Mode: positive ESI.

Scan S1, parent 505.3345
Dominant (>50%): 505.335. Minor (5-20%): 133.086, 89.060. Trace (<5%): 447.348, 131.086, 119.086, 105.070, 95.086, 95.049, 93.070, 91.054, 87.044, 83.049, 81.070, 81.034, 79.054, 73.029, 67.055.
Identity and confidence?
C24H50NaO9+; most likely C24H50O9 as [M+Na]+. No structure assigned. Likely class: Organooxygen compounds. This ion alone may not settle the call. RT 4.6 min.
Fragment ions: m/z 67.055 C5H7+; m/z 73.029 C3H5O2+; m/z 79.054 C6H7+; m/z 81.034 C5H5O+; m/z 81.070 C6H9+; m/z 83.049 C5H7O+; m/z 87.044 C4H7O2+; m/z 89.060 C4H9O2+; m/z 91.054 C7H7+; m/z 93.070 C7H9+; m/z 95.049 C6H7O+; m/z 95.086 C7H11+; m/z 105.070 C8H9+; m/z 119.086 C9H11+; m/z 131.086 C10H11+; m/z 505.335 precursor

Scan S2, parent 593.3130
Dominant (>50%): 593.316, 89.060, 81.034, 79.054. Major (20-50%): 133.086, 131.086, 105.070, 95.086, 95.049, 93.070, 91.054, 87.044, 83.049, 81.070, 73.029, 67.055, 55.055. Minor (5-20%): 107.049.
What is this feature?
C26H50NaO13+; most likely C26H50O13 as [M+Na]+. No structure assigned. This ion alone may not settle the call. RT 4.6 min.
Fragment ions: m/z 55.055 C4H7+; m/z 67.055 C5H7+; m/z 73.029 C3H5O2+; m/z 79.054 C6H7+; m/z 81.034 C5H5O+; m/z 81.070 C6H9+; m/z 83.049 C5H7O+; m/z 87.044 C4H7O2+; m/z 89.060 C4H9O2+; m/z 91.054 C7H7+; m/z 93.070 C7H9+; m/z 95.049 C6H7O+; m/z 95.086 C7H11+; m/z 105.070 C8H9+; m/z 107.049 C7H7O+; m/z 131.086 C10H11+; m/z 593.316 precursor

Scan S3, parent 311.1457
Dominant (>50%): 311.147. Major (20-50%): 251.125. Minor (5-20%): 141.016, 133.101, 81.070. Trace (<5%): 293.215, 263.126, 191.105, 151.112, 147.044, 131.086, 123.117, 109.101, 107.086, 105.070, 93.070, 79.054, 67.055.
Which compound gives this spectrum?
Tentative composition C14H24NaO6+. RT 4.8 min.
Fragment ions: m/z 67.055 C5H7+; m/z 79.054 C6H7+; m/z 81.070 C6H9+; m/z 93.070 C7H9+; m/z 105.070 C8H9+; m/z 107.086 C8H11+; m/z 109.101 C8H13+; m/z 123.117 C9H15+; m/z 131.086 C10H11+; m/z 141.016 C4H6NaO4+; m/z 147.044 C9H7O2+; m/z 151.112 C10H15O+; m/z 191.105 C10H16NaO2+; m/z 251.125 C12H20NaO4+; m/z 263.126 C13H20NaO4+; m/z 311.147 precursor

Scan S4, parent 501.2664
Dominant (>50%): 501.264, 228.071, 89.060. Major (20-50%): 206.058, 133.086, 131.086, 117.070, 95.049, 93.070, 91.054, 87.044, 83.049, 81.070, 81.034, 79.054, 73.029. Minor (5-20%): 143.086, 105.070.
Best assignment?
Fragments with one fitting formula: 143.086 C11H11+, 131.086 C10H11+, 117.070 C9H9+, 105.070 C8H9+, 95.049 C6H7O+, 93.070 C7H9+, 91.054 C7H7+, 89.060 C4H9O2+, 87.044 C4H7O2+, 83.049 C5H7O+, 81.070 C6H9+, 81.034 C5H5O+, 79.054 C6H7+, 73.029 C3H5O2+. RT 4.7 min.

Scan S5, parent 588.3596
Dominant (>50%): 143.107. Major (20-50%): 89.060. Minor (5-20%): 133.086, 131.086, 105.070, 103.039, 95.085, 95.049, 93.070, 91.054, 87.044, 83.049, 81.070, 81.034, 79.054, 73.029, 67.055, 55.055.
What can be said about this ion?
Tentatively CCCCCC(=O)OCCOCCOCCOCCOCCOCCOCCOCCOCCOCC(=O)O or a related isomer (C26H50O13, [M+NH4]+). RT 4.6 min.
Structure candidates for C26H50O13 [M+NH4]+, most likely first: CCCCCC(=O)OCCOCCOCCOCCOCCOCCOCCOCCOCCOCC(=O)O (0.29); none of these (0.71)
Fragment ions: m/z 55.055 C4H7+; m/z 67.055 C5H7+; m/z 73.029 C3H5O2+; m/z 79.054 C6H7+; m/z 81.034 C5H5O+; m/z 81.070 C6H9+; m/z 83.049 C5H7O+; m/z 87.044 C4H7O2+; m/z 89.060 C4H9O2+; m/z 91.054 C7H7+; m/z 93.070 C7H9+; m/z 95.049 C6H7O+; m/z 95.085 C7H11+; m/z 103.039 C4H7O3+; m/z 105.070 C8H9+; m/z 131.086 C10H11+; m/z 143.107 C8H15O2+

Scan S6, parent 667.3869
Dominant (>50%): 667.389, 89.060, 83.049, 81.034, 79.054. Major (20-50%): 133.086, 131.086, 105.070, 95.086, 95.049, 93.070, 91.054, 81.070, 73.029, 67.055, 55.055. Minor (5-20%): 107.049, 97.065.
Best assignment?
[M+Na]+ of C30H60O14; best candidate, uncertain: CCCCCC(=O)OCCOCCOCCOCCOCCOCCOCCOCCOCCOCCOCCOCCO. This ion alone may not settle the call. RT 4.6 min.
Fragment ions: m/z 55.055 C4H7+; m/z 67.055 C5H7+; m/z 73.029 C3H5O2+; m/z 79.054 C6H7+; m/z 81.034 C5H5O+; m/z 81.070 C6H9+; m/z 83.049 C5H7O+; m/z 89.060 C4H9O2+; m/z 91.054 C7H7+; m/z 93.070 C7H9+; m/z 95.049 C6H7O+; m/z 95.086 C7H11+; m/z 97.065 C6H9O+; m/z 105.070 C8H9+; m/z 107.049 C7H7O+; m/z 131.086 C10H11+; m/z 667.389 precursor

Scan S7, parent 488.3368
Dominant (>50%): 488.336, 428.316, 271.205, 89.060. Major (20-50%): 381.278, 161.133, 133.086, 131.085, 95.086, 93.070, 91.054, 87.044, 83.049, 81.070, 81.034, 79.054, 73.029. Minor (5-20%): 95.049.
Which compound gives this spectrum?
Tentative composition C29H46NO5+. RT 4.7 min.
Fragment ions: m/z 73.029 C3H5O2+; m/z 79.054 C6H7+; m/z 81.034 C5H5O+; m/z 81.070 C6H9+; m/z 83.049 C5H7O+; m/z 87.044 C4H7O2+; m/z 91.054 C7H7+; m/z 93.070 C7H9+; m/z 95.049 C6H7O+; m/z 95.086 C7H11+; m/z 131.085 C10H11+; m/z 161.133 C12H17+; m/z 271.205 C19H27O+; m/z 381.278 C26H37O2+; m/z 428.316 C27H42NO3+; m/z 488.336 precursor

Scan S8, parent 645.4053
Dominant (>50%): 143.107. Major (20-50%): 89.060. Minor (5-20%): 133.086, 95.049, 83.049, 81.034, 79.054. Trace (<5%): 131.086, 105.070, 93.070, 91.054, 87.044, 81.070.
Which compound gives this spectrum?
Tentative composition C30H61O14+. RT 4.6 min.
Structure candidates for C30H60O14 [M+H]+, most likely first: CCCCCC(=O)OCCOCCOCCOCCOCCOCCOCCOCCOCCOCCOCCOCCO (0.43); none of these (0.57)
Fragment ions: m/z 79.054 C6H7+; m/z 81.034 C5H5O+; m/z 81.070 C6H9+; m/z 83.049 C5H7O+; m/z 87.044 C4H7O2+; m/z 89.060 C4H9O2+; m/z 91.054 C7H7+; m/z 93.070 C7H9+; m/z 95.049 C6H7O+; m/z 105.070 C8H9+; m/z 131.086 C10H11+; m/z 143.107 C8H15O2+

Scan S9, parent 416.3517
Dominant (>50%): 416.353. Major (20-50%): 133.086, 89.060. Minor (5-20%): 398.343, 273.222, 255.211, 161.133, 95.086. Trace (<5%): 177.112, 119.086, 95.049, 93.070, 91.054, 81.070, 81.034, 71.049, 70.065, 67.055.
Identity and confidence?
Tentatively Tomatidine, CC1CCC2(NC1)OC1CC3C4CCC5CC(O)CCC5(C)C4CCC3(C)C1C2C or a related isomer (C27H45NO2, [M+H]+). RT 4.8 min.
Structure candidates for C27H45NO2 [M+H]+, most likely first: Tomatidine, CC1CCC2(NC1)OC1CC3C4CCC5CC(O)CCC5(C)C4CCC3(C)C1C2C (0.21); C=C(CN)CCC1OC2CC3C4CCC5CC(O)CCC5(C)C4CCC3(C)C2C1C (0.04); none of these (0.75)
Fragment ions: m/z 67.055 C5H7+; m/z 70.065 C4H8N+; m/z 71.049 C4H7O+; m/z 81.034 C5H5O+; m/z 81.070 C6H9+; m/z 91.054 C7H7+; m/z 93.070 C7H9+; m/z 95.049 C6H7O+; m/z 95.086 C7H11+; m/z 119.086 C9H11+; m/z 161.133 C12H17+; m/z 255.211 C19H27+; m/z 273.222 C19H29O+; m/z 398.343 C27H44NO+; m/z 416.353 precursor

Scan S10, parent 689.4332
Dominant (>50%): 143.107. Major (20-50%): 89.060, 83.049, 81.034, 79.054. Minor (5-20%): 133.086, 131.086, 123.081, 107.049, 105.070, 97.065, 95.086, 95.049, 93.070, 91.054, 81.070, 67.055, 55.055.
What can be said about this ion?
Tentative composition C32H65O15+. This ion alone may not settle the call. RT 4.7 min.
Fragment ions: m/z 55.055 C4H7+; m/z 67.055 C5H7+; m/z 79.054 C6H7+; m/z 81.034 C5H5O+; m/z 81.070 C6H9+; m/z 83.049 C5H7O+; m/z 89.060 C4H9O2+; m/z 91.054 C7H7+; m/z 93.070 C7H9+; m/z 95.049 C6H7O+; m/z 95.086 C7H11+; m/z 97.065 C6H9O+; m/z 105.070 C8H9+; m/z 107.049 C7H7O+; m/z 123.081 C8H11O+; m/z 131.086 C10H11+; m/z 143.107 C8H15O2+

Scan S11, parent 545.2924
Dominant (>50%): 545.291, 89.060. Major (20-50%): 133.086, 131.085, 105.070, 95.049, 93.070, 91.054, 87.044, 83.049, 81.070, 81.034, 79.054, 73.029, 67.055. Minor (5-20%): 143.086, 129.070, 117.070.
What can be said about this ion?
C25H46NaO11+; most likely C25H46O11 as [M+Na]+. No structure assigned. This ion alone may not settle the call. RT 4.7 min.
Fragment ions: m/z 67.055 C5H7+; m/z 73.029 C3H5O2+; m/z 79.054 C6H7+; m/z 81.034 C5H5O+; m/z 81.070 C6H9+; m/z 83.049 C5H7O+; m/z 87.044 C4H7O2+; m/z 89.060 C4H9O2+; m/z 91.054 C7H7+; m/z 93.070 C7H9+; m/z 95.049 C6H7O+; m/z 105.070 C8H9+; m/z 117.070 C9H9+; m/z 129.070 C10H9+; m/z 131.085 C10H11+; m/z 143.086 C11H11+; m/z 545.291 precursor

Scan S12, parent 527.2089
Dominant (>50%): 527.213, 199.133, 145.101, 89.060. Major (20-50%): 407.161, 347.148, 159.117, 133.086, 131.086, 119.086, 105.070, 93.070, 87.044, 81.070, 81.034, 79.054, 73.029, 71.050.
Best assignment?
Formula candidates: C29H35O7S+ (96% of fragment height); C20H35N2O14+ (96% of fragment height); C23H36NaO12+ (96% of fragment height). Fragments with one fitting formula: 159.117 C12H15+, 145.101 C11H13+, 131.086 C10H11+, 119.086 C9H11+, 105.070 C8H9+, 93.070 C7H9+, 89.060 C4H9O2+, 87.044 C4H7O2+, 81.070 C6H9+, 81.034 C5H5O+, 79.054 C6H7+, 73.029 C3H5O2+, 71.050 C4H7O+. RT 4.7 min.

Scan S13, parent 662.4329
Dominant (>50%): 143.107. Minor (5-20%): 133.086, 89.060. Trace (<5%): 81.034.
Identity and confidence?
[M+NH4]+ of C30H60O14, probably CCCCCC(=O)OCCOCCOCCOCCOCCOCCOCCOCCOCCOCCOCCOCCO. Likely class: Fatty Acyls. RT 4.6 min.
Structure candidates for C30H60O14 [M+NH4]+, most likely first: CCCCCC(=O)OCCOCCOCCOCCOCCOCCOCCOCCOCCOCCOCCOCCO (0.74); none of these (0.26)
Fragment ions: m/z 81.034 C5H5O+; m/z 89.060 C4H9O2+; m/z 143.107 C8H15O2+

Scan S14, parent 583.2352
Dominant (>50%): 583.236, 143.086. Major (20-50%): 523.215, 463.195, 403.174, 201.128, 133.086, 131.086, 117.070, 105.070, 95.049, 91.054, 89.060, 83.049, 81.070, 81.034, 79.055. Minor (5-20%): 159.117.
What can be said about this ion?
Tentative composition C26H40NaO13+. RT 4.8 min.
Fragment ions: m/z 79.055 C6H7+; m/z 81.034 C5H5O+; m/z 81.070 C6H9+; m/z 83.049 C5H7O+; m/z 89.060 C4H9O2+; m/z 91.054 C7H7+; m/z 95.049 C6H7O+; m/z 105.070 C8H9+; m/z 117.070 C9H9+; m/z 131.086 C10H11+; m/z 143.086 C11H11+; m/z 159.117 C12H15+; m/z 201.128 C14H17O+; m/z 403.174 C20H28NaO7+; m/z 463.195 C22H32NaO9+; m/z 523.215 C24H36NaO11+; m/z 583.236 precursor

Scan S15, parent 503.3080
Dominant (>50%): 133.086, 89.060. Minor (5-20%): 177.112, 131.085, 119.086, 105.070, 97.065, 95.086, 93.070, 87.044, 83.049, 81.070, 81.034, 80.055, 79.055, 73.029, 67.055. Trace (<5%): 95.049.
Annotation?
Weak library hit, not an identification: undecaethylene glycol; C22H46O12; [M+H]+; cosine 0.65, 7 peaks. Fragments with one fitting formula: 131.085 C10H11+, 119.086 C9H11+, 105.070 C8H9+, 97.065 C6H9O+, 95.086 C7H11+, 93.070 C7H9+, 89.060 C4H9O2+, 87.044 C4H7O2+, 83.049 C5H7O+, 81.070 C6H9+, 81.034 C5H5O+, 79.055 C6H7+, 73.029 C3H5O2+, 67.055 C5H7+. RT 4.6 min.

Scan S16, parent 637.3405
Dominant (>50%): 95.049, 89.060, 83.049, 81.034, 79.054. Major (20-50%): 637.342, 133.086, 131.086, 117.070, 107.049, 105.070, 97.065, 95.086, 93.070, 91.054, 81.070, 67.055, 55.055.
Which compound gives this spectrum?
C28H54NaO14+; most likely C28H54O14 as [M+Na]+. No structure assigned. This ion alone may not settle the call. RT 4.7 min.
Fragment ions: m/z 55.055 C4H7+; m/z 67.055 C5H7+; m/z 79.054 C6H7+; m/z 81.034 C5H5O+; m/z 81.070 C6H9+; m/z 83.049 C5H7O+; m/z 89.060 C4H9O2+; m/z 91.054 C7H7+; m/z 93.070 C7H9+; m/z 95.049 C6H7O+; m/z 95.086 C7H11+; m/z 97.065 C6H9O+; m/z 105.070 C8H9+; m/z 107.049 C7H7O+; m/z 117.070 C9H9+; m/z 131.086 C10H11+; m/z 637.342 precursor

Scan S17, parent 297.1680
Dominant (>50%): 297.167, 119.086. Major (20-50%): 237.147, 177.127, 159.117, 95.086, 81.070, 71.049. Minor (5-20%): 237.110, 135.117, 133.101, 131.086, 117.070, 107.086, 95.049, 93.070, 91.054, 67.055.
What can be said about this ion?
Precursor loses C2H4O2 to 237.147. Fragments with one fitting formula: 159.117 C12H15+, 135.117 C10H15+, 131.086 C10H11+, 119.086 C9H11+, 117.070 C9H9+, 107.086 C8H11+, 95.086 C7H11+, 95.049 C6H7O+, 93.070 C7H9+, 91.054 C7H7+, 81.070 C6H9+, 71.049 C4H7O+, 67.055 C5H7+. RT 4.7 min.

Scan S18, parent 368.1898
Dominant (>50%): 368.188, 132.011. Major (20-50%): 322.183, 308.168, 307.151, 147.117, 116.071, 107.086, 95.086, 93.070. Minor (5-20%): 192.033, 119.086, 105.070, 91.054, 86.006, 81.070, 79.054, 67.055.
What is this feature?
C19H30NO4S+; most likely C19H29NO4S as [M+H]+. No structure assigned. RT 4.7 min.
Fragment ions: m/z 67.055 C5H7+; m/z 79.054 C6H7+; m/z 81.070 C6H9+; m/z 86.006 C3H4NS+; m/z 91.054 C7H7+; m/z 93.070 C7H9+; m/z 95.086 C7H11+; m/z 105.070 C8H9+; m/z 107.086 C8H11+; m/z 116.071 C5H10NO2+; m/z 119.086 C9H11+; m/z 132.011 C4H6NO2S+; m/z 147.117 C11H15+; m/z 192.033 C6H10NO4S+; m/z 308.168 C17H26NO2S+; m/z 322.183 C18H28NO2S+; m/z 368.188 precursor

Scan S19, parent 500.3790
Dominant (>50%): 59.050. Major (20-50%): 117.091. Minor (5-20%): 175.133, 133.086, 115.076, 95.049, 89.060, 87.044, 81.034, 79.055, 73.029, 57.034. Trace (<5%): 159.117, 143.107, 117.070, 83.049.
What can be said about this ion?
[M+NH4]+ of C24H50O9, probably PPG (8), CC(O)COC(C)COC(C)COC(C)COC(C)COC(C)COC(C)COC(C)CO. Likely class: Organooxygen compounds. RT 4.6 min.
Structure candidates for C24H50O9 [M+NH4]+, most likely first: PPG (8), CC(O)COC(C)COC(C)COC(C)COC(C)COC(C)COC(C)COC(C)CO (0.75); none of these (0.25)
Fragment ions: m/z 57.034 C3H5O+; m/z 59.050 C3H7O+; m/z 73.029 C3H5O2+; m/z 79.055 C6H7+; m/z 81.034 C5H5O+; m/z 83.049 C5H7O+; m/z 87.044 C4H7O2+; m/z 89.060 C4H9O2+; m/z 95.049 C6H7O+; m/z 115.076 C6H11O2+; m/z 117.070 C9H9+; m/z 117.091 C6H13O2+; m/z 143.107 C8H15O2+; m/z 159.117 C12H15+; m/z 175.133 C9H19O3+

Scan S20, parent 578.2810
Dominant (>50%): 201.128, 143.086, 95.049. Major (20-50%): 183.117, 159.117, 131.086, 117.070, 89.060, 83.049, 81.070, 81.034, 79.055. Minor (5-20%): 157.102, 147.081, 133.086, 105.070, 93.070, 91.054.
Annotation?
C26H44NO13+; most likely C26H40O13 as [M+NH4]+. No structure assigned. RT 4.8 min.
Fragment ions: m/z 79.055 C6H7+; m/z 81.034 C5H5O+; m/z 81.070 C6H9+; m/z 83.049 C5H7O+; m/z 89.060 C4H9O2+; m/z 91.054 C7H7+; m/z 93.070 C7H9+; m/z 95.049 C6H7O+; m/z 105.070 C8H9+; m/z 117.070 C9H9+; m/z 131.086 C10H11+; m/z 143.086 C11H11+; m/z 147.081 C10H11O+; m/z 157.102 C12H13+; m/z 159.117 C12H15+; m/z 183.117 C14H15+; m/z 201.128 C14H17O+

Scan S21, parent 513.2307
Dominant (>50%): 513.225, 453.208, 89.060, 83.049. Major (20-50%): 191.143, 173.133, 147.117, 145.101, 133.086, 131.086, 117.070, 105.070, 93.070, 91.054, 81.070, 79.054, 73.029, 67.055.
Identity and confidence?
Fragments with one fitting formula: 173.133 C13H17+, 147.117 C11H15+, 145.101 C11H13+, 131.086 C10H11+, 117.070 C9H9+, 105.070 C8H9+, 93.070 C7H9+, 91.054 C7H7+, 89.060 C4H9O2+, 83.049 C5H7O+, 81.070 C6H9+, 79.054 C6H7+, 73.029 C3H5O2+, 67.055 C5H7+. RT 4.7 min.

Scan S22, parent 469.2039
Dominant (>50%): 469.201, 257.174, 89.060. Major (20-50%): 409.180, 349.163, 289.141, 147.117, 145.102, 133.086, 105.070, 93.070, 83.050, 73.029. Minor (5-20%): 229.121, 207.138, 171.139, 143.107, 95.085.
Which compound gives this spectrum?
Formula candidates: C21H34NaO10+ (86% of fragment height). Precursor loses C6H12O6 to 289.141. Fragments with one fitting formula: 147.117 C11H15+, 145.102 C11H13+, 143.107 C8H15O2+, 105.070 C8H9+, 95.085 C7H11+, 93.070 C7H9+, 89.060 C4H9O2+, 83.050 C5H7O+, 73.029 C3H5O2+. RT 4.8 min.

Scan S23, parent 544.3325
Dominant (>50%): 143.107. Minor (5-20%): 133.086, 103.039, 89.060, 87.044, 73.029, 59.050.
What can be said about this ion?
[M+NH4]+ of C24H46O12, probably CCCCCC(=O)OCCOCCOCCOCCOCCOCCOCCOCCOCC(=O)O. Likely class: Carboxylic acids and derivatives. RT 4.6 min.
Structure candidates for C24H46O12 [M+NH4]+, most likely first: CCCCCC(=O)OCCOCCOCCOCCOCCOCCOCCOCCOCC(=O)O (0.73); none of these (0.27)
Fragment ions: m/z 59.050 C3H7O+; m/z 73.029 C3H5O2+; m/z 87.044 C4H7O2+; m/z 89.060 C4H9O2+; m/z 103.039 C4H7O3+; m/z 143.107 C8H15O2+

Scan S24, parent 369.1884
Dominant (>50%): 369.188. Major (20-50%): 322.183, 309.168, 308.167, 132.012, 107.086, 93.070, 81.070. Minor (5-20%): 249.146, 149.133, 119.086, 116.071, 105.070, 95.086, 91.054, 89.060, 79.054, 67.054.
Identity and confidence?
C17H30NaO7+; most likely C17H30O7 as [M+Na]+. No structure assigned. This scan alone may not settle the call. RT 4.6 min.
Fragment ions: m/z 67.054 C5H7+; m/z 79.054 C6H7+; m/z 81.070 C6H9+; m/z 89.060 C4H9O2+; m/z 91.054 C7H7+; m/z 93.070 C7H9+; m/z 95.086 C7H11+; m/z 105.070 C8H9+; m/z 107.086 C8H11+; m/z 119.086 C9H11+; m/z 149.133 C11H17+; m/z 249.146 C13H22NaO3+; m/z 309.168 C15H26NaO5+; m/z 369.188 precursor

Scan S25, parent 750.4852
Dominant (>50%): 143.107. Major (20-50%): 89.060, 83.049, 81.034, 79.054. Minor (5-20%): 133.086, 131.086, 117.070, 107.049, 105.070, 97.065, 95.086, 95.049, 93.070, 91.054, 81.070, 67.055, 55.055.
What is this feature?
C34H72NO16+; most likely C34H68O16 as [M+NH4]+. No structure assigned. This scan alone may not settle the call. RT 4.7 min.
Structure candidates for C34H68O16 [M+NH4]+, most likely first: CCCCCC(=O)OCCOCCOCCOCCOCCOCCOCCOCCOCCOCCOCCOCCOCCOCCO (in silico) (0.14); none of these (0.86)
Fragment ions: m/z 55.055 C4H7+; m/z 67.055 C5H7+; m/z 79.054 C6H7+; m/z 81.034 C5H5O+; m/z 81.070 C6H9+; m/z 83.049 C5H7O+; m/z 89.060 C4H9O2+; m/z 91.054 C7H7+; m/z 93.070 C7H9+; m/z 95.049 C6H7O+; m/z 95.086 C7H11+; m/z 97.065 C6H9O+; m/z 105.070 C8H9+; m/z 107.049 C7H7O+; m/z 117.070 C9H9+; m/z 131.086 C10H11+; m/z 143.107 C8H15O2+

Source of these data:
Organism or sample type: Homo sapiens
Instrument: Q Exactive
Preparation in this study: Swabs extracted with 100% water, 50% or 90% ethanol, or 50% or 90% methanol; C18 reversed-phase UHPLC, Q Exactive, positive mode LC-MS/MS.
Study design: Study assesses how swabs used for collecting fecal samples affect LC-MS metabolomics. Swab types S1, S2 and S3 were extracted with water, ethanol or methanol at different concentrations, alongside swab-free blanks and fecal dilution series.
Run details: material: feces; extract: 90% ethanol; method: C18 RP-UHPLC Q Exactive positive; swab type: S1
Project: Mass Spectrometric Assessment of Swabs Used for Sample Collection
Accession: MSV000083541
